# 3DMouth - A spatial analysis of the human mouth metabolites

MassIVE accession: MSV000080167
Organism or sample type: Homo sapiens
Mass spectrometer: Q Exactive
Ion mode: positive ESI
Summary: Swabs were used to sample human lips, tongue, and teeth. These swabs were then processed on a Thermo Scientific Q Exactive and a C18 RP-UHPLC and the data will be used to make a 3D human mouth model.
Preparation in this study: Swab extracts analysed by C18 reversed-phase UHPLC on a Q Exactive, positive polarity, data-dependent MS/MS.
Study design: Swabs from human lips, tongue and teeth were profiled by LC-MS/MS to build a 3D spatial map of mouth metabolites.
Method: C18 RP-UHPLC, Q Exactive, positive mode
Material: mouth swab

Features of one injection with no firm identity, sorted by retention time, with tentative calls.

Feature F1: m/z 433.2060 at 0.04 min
83.0496 (6, C5H7O+), 111.0443 (14, C6H7O2+), 127.0753 (4, C7H11O2+), 129.0546 (4, C6H9O3+), 155.0701 (100), 156.0734 (10), 173.0807 (22, C8H13O4+), 217.1068 (16, C10H17O5+), 389.1799 (9, C18H29O9+ loss of C2H4O), 433.2063 (37, C20H33O10+ precursor)
Result: [M+H]+ of C20H32O10; best candidate, uncertain: 1,4,7,14,17,20-hexaoxacyclohexacosane-8,13,21,26-tetrone, O=C1CCCCC(=O)OCCOCCOC(=O)CCCCC(=O)OCCOCCO1.
Structure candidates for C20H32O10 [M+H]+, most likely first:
1,4,7,14,17,20-hexaoxacyclohexacosane-8,13,21,26-tetrone, O=C1CCCCC(=O)OCCOCCOC(=O)CCCCC(=O)OCCOCCO1, p=67%
something else, p=33%

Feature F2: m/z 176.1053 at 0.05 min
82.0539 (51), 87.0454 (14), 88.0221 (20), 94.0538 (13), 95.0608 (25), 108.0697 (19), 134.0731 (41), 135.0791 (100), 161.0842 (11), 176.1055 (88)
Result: Formula: undetermined. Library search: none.

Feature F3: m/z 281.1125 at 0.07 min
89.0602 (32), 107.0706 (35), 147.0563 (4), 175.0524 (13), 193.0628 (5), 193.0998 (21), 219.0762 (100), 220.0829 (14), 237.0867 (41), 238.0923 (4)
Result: Small ions: 107.0706 C4H11O3+, 89.0602 C4H9O2+. Possible markers: 89.0602 (polyethylene glycol unit). Tentative formulas, best first: C13H17N2O5+, score 0.50. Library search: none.

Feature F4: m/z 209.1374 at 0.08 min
89.0602 (73, C4H9O2+ loss of C5H12O3), 95.0867 (6, C7H11+ loss of C2H10O5), 103.0757 (100, C5H11O2+ loss of C4H10O3), 133.0874 (26), 147.1034 (5)
Result: Likely COCCOCCOCCOCCO (C9H20O5, [M+H]+).
Structure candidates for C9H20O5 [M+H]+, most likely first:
COCCOCCOCCOCCO, p=71%
something else, p=29%

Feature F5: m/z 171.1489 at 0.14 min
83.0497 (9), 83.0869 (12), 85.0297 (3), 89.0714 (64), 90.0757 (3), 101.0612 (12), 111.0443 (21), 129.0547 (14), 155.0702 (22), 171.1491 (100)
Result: Tentative composition C9H19N2O+.

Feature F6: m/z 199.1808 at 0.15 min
75.1008 (6), 83.0866 (7, C6H11+ loss of C5H12N2O), 100.0761 (56, C5H10NO+ loss of C6H13N), 111.0454 (5), 111.1184 (11), 114.0551 (22), 114.0926 (5), 117.1034 (4, C5H13N2O+ loss of C6H10), 155.0720 (18), 199.1804 (100, C11H23N2O+ precursor)
Result: Tentative composition C11H23N2O+. This scan alone may not settle the call.

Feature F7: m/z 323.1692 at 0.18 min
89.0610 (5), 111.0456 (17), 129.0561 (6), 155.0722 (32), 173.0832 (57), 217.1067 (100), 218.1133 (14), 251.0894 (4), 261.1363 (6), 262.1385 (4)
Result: The ion is C14H27O8+. This scan alone may not settle the call.

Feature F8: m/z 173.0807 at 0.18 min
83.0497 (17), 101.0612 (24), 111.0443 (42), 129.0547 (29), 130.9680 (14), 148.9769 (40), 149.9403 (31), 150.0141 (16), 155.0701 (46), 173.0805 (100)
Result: The ion is C8H13O4+. May be an in-source fragment.

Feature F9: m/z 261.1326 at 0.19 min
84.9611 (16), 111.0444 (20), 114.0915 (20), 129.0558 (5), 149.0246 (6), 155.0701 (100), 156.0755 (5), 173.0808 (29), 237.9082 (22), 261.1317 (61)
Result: Likely magnesium adduct ion: MgC12H19N3O2+.

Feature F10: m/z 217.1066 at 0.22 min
83.0505 (13), 89.0602 (10, C4H9O2+ loss of C6H8O3), 101.0601 (15, C5H9O2+ loss of C5H8O3), 111.0443 (51, C6H7O2+ loss of C4H10O3), 129.0563 (22), 155.0701 (100), 156.0735 (12), 173.0807 (77, C8H13O4+ loss of C2H4O), 194.9433 (68), 217.1063 (98, C10H17O5+ precursor)
Result: [M+H]+ of C10H16O5; best candidate, uncertain: Lactone G (AA-DEG), O=C1CCCCC(=O)OCCOCCO1. This scan alone may not settle the call.
Structure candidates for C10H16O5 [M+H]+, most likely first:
Lactone G (AA-DEG), O=C1CCCCC(=O)OCCOCCO1, p=58%
something else, p=42%

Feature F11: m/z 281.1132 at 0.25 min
84.9610 (8), 87.0452 (10), 89.0602 (40, C4H9O2+ loss of C9H8N2O3), 107.0718 (29), 147.0565 (10, C8H7N2O+ loss of C5H10O4), 175.0516 (16), 193.1004 (28), 219.0762 (100, C11H11N2O3+ loss of C2H6O2), 220.0813 (9), 237.0873 (35, C11H13N2O4+ loss of C2H4O)
Result: Tentative composition C13H17N2O5+. This scan alone may not settle the call.
Structure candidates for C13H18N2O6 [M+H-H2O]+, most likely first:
Cc1ccc(NC(=O)OCCO)cc1NC(=O)OCCO, p=21%
something else, p=79%

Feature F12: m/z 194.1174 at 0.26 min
89.0611 (11), 107.0507 (3), 135.0441 (50, C8H7O2+ loss of C3H9N), 136.0475 (5), 141.9722 (4), 142.9802 (6), 170.9756 (10), 172.9544 (3), 188.9275 (6), 194.1175 (100, C11H16NO2+ precursor)
Result: Tentative composition C11H16NO2+. This scan alone may not settle the call.

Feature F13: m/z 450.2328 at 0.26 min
83.0502 (3), 111.0443 (13, C6H7O2+), 155.0701 (100), 156.0759 (14), 173.0809 (25, C8H13O4+), 217.1103 (17, C13H15NO2+•), 389.1790 (11), 433.1491 (4), 433.2060 (89, C20H33O10+ loss of NH3), 434.2101 (25)
Result: Likely 1,4,7,14,17,20-hexaoxacyclohexacosane-8,13,21,26-tetrone, O=C1CCCCC(=O)OCCOCCOC(=O)CCCCC(=O)OCCOCCO1 (C20H32O10, [M+NH4]+).
Structure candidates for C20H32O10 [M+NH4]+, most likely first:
1,4,7,14,17,20-hexaoxacyclohexacosane-8,13,21,26-tetrone, O=C1CCCCC(=O)OCCOCCOC(=O)CCCCC(=O)OCCOCCO1, p=74%
something else, p=26%

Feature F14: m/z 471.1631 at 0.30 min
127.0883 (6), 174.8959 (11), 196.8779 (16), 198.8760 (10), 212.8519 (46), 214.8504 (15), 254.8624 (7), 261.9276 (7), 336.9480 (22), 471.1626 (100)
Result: Tentative composition C20H32KO10+. This ion alone may not settle the call. Much of the strong signal is not assigned to this ion.

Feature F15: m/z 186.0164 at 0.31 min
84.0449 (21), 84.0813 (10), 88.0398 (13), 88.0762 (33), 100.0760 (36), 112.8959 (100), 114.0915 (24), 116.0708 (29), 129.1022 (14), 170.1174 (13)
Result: The ion is C3H9NO6P+. This scan alone may not settle the call. Much of the strong signal is not assigned to this ion.

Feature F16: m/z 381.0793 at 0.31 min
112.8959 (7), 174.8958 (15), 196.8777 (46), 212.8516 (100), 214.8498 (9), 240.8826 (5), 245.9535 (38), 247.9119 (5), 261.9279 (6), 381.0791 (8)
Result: Reads as inorganic or metal-containing ion.

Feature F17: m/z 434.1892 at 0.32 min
127.0865 (9, C6H11N2O+), 169.0970 (25, C8H13N2O2+), 201.0689 (15, C8H13N2O2S+), 212.8516 (10), 272.1420 (4, C12H22N3O2S+ loss of C5H10N2O2S), 306.1299 (5, C12H24N3O2S2+ loss of C5H8N2O2), 323.1562 (11, C12H27N4O2S2+ loss of C5H5NO2), 392.1779 (5, C15H30N5O3S2+ loss of C2H2O), 416.1779 (7, C17H30N5O3S2+ loss of H2O), 434.1884 (100, C17H32N5O4S2+ precursor)
Result: Ion C17H32N5O4S2+, likely [M+H]+ of C17H31N5O4S2; structure open.

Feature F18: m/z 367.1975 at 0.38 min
116.0707 (10, C5H10NO2+), 127.0866 (100, C6H11N2O+), 128.0903 (6), 155.0813 (82), 196.8779 (13), 212.8517 (19), 213.1231 (69, C10H17N2O3+ loss of C7H10N2O2), 214.1264 (9), 252.1338 (22, C12H18N3O3+ loss of C5H9NO2), 367.1977 (13, C17H27N4O5+ precursor)
Result: [M+H]+ of C17H26N4O5; probably NCC(=O)N1CCCC1C(=O)N1CCCC1C(=O)N1CCCC1C(=O)O or a near isomer.
Structure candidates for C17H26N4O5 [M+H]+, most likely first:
NCC(=O)N1CCCC1C(=O)N1CCCC1C(=O)N1CCCC1C(=O)O, p=73%
something else, p=27%

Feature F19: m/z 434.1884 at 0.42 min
127.0865 (10, C6H11N2O+), 155.0700 (6), 169.0969 (28, C8H13N2O2+), 201.0689 (18, C8H13N2O2S+), 257.1966 (5, C12H25N4O2+ loss of C5H7NO2S2), 306.1299 (6, C12H24N3O2S2+ loss of C5H8N2O2), 323.1564 (12, C12H27N4O2S2+ loss of C5H5NO2), 392.1778 (5, C15H30N5O3S2+ loss of C2H2O), 416.1776 (8, C17H30N5O3S2+ loss of H2O), 434.1883 (100, C17H32N5O4S2+ precursor)
Result: Ion C17H32N5O4S2+, likely [M+H]+ of C17H31N5O4S2; structure open. Class: Carboxylic acids and derivatives.

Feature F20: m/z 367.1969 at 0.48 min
116.0707 (8, C5H10NO2+), 127.0866 (100, C6H11N2O+), 128.0902 (8), 155.0813 (80), 156.0851 (7), 213.1230 (66, C10H17N2O3+ loss of C7H10N2O2), 214.1265 (8), 252.1338 (24, C12H18N3O3+ loss of C5H9NO2), 253.1368 (4), 367.1970 (11, C17H27N4O5+ precursor)
Result: [M+H]+ of C17H26N4O5; probably NCC(=O)N1CCCC1C(=O)N1CCCC1C(=O)N1CCCC1C(=O)O or a near isomer.
Structure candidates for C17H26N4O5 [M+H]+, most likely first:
NCC(=O)N1CCCC1C(=O)N1CCCC1C(=O)N1CCCC1C(=O)O, p=74%
something else, p=26%

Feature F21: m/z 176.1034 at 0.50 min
84.0449 (17, C4H6NO+ loss of C2H8N2O2), 113.0711 (60, C5H9N2O+ loss of CH5NO2), 114.0551 (11, C5H8NO2+ loss of CH6N2O), 115.0867 (23, C5H11N2O+ loss of CH3NO2), 116.0707 (12, C5H10NO2+ loss of CH4N2O), 130.0863 (8), 154.9414 (16), 159.0762 (100, C6H11N2O3+ loss of NH3), 160.0796 (8), 172.9521 (80)
Result: [M+H]+ of C6H13N3O3; best candidate, uncertain: Citrulline, NC(=O)NCCCC(N)C(=O)O.
Structure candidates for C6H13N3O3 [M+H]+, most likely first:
Citrulline, NC(=O)NCCCC(N)C(=O)O, p=64%
something else, p=36%

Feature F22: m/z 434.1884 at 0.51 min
127.0865 (10, C6H11N2O+), 169.0969 (28, C8H13N2O2+), 201.0689 (17, C8H13N2O2S+), 235.0564 (4), 272.1419 (4), 306.1300 (5, C12H24N3O2S2+ loss of C5H8N2O2), 323.1563 (11, C12H27N4O2S2+ loss of C5H5NO2), 392.1780 (5, C15H30N5O3S2+ loss of C2H2O), 416.1780 (7, C17H30N5O3S2+ loss of H2O), 434.1883 (100, C17H32N5O4S2+ precursor)
Result: Ion C17H32N5O4S2+, likely [M+H]+ of C17H31N5O4S2; structure open.

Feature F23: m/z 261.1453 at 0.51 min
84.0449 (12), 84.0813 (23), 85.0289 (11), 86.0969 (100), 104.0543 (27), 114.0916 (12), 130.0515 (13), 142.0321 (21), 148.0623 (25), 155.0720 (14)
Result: Small ions: 148.0623 C6H6N5+, 114.0916 C6H12NO+, 86.0969 C5H12N+, 85.0289 C4H5O2+, 84.0813 C5H10N+, 84.0449 C4H6NO+. Possible markers: 86.0969 (leucine or isoleucine immonium), 84.0813 (lysine or pipecolate immonium). Formula: undetermined. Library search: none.

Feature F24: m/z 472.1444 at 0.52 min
129.1039 (2), 136.0632 (1, C7H8N2O+•), 150.0585 (2, C5H12NO2S+), 279.1053 (2), 472.1442 (100, C17H31KN5O4S2+ precursor)
Result: Ion C17H31KN5O4S2+, likely [M+K]+ of C17H31N5O4S2; structure open. This ion alone may not settle the call.

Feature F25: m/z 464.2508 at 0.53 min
126.0551 (57, C6H8NO2+), 127.0866 (68, C6H11N2O+), 155.0814 (100), 173.0919 (50, C7H13N2O3+), 195.1127 (33, C10H15N2O2+), 213.1230 (62, C10H17N2O3+), 252.1339 (37, C12H18N3O3+), 270.1444 (74, C12H20N3O4+ loss of C10H14N2O2), 310.1759 (75, C15H24N3O4+ loss of C7H10N2O2), 464.2506 (50, C22H34N5O6+ precursor)
Result: [M+H]+ of C22H33N5O6; probably NCC(=O)N1CCCC1C(=O)N1CCCC1C(=O)N1CCCC1C(=O)N1CCCC1C(=O)O or a near isomer. Class: Polypeptides.
Structure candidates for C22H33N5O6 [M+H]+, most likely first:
NCC(=O)N1CCCC1C(=O)N1CCCC1C(=O)N1CCCC1C(=O)N1CCCC1C(=O)O, p=72%
something else, p=28%

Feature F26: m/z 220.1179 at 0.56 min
86.0969 (4, C5H12N+ loss of C4H6O5), 90.0554 (55, C3H8NO2+ loss of C6H10O3), 103.0756 (4, C5H11O2+ loss of C4H7NO3), 116.0344 (10, C4H6NO3+ loss of C5H12O2), 122.0577 (100), 124.0757 (6, C7H10NO+ loss of C2H8O4), 132.1018 (4, C6H14NO2+ loss of C3H4O3), 184.0967 (14, C9H14NO3+ loss of 2 H2O), 202.1071 (21, C9H16NO4+ loss of H2O), 220.1179 (22, C9H18NO5+ precursor)
Result: Likely pantothenic acid, CC(C)(CO)C(O)C(=O)NCCC(=O)O (C9H17NO5, [M+H]+).
Structure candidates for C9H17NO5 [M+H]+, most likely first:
pantothenic acid, CC(C)(CO)C(O)C(=O)NCCC(=O)O, p=90%
something else, p=10%

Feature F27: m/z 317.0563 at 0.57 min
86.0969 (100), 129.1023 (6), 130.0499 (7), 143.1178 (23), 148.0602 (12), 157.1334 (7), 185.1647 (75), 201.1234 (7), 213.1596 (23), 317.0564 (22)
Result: Small ions: 130.0499 C5H8NO3+, 86.0969 C5H12N+. Possible markers: 86.0969 (leucine or isoleucine immonium). Formula: undetermined. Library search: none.

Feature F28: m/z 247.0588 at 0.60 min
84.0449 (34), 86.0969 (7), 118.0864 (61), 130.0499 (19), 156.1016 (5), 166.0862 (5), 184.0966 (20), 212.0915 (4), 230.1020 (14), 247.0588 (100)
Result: Tentative composition C9H12KN4O2+. This ion alone may not settle the call.

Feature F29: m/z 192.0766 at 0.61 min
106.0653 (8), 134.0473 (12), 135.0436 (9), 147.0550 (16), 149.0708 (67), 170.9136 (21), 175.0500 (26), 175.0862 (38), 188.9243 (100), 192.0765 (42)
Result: Ion C9H10N3O2+, likely [M+H]+ of C9H9N3O2; structure open.

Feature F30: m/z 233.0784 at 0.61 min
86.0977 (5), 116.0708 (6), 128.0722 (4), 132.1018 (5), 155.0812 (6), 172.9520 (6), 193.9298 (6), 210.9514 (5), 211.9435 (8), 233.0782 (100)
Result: Small ions: 116.0708 C5H10NO2+. Formula: undetermined. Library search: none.
